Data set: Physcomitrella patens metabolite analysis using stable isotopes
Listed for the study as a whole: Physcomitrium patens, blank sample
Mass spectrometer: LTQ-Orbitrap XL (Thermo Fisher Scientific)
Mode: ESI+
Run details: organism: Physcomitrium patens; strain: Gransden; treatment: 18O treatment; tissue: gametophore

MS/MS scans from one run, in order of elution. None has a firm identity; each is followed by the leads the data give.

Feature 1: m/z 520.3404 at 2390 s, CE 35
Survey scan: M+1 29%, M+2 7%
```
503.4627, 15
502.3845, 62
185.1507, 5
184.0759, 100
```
Ion formula probably C26H51NO7P+. Class: Glycerophospholipids. Confidence 0.75.

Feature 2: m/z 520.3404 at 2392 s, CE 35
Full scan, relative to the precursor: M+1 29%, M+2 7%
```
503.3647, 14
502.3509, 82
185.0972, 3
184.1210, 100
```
Ion formula probably C26H51NO7P+. A better scan would help confirm this. Some main peaks are unassigned, so the spectrum may be mixed.

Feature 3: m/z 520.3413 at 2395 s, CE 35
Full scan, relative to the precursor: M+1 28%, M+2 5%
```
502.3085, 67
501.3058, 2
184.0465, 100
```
Ion formula probably C26H51NO7P+. A better scan would help confirm this.

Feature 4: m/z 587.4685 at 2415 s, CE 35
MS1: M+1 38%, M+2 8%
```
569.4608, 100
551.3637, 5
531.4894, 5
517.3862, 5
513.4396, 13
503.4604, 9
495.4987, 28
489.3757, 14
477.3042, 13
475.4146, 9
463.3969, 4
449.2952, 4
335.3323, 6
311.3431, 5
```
Precursor loses H2O to 569.4608. Ion formula probably C37H63O5+. Confidence 0.51.

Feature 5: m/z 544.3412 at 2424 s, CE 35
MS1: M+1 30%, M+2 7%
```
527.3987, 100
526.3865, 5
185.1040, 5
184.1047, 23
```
Ion formula probably C28H51NO7P+. A better scan would help confirm this. Some main peaks are unassigned, so the spectrum may be mixed.

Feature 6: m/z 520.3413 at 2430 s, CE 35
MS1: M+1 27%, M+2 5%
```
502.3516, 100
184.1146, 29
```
Ion formula probably C26H51NO7P+. A better scan would help confirm this. Some main peaks are unassigned, so the spectrum may be mixed.

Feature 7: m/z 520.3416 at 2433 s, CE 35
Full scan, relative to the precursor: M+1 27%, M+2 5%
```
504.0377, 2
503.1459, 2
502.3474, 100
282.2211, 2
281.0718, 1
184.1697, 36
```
Ion formula probably C26H51NO7P+. A better scan would help confirm this. Some main peaks are unassigned, so the spectrum may be mixed.

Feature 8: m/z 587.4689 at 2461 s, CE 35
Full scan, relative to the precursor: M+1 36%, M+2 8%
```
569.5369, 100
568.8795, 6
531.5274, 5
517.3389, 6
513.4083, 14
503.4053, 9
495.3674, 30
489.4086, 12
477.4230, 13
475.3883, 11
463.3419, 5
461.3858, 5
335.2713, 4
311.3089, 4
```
Ion formula probably C37H63O5+. A better scan would help confirm this. Some main peaks are unassigned, so the spectrum may be mixed.
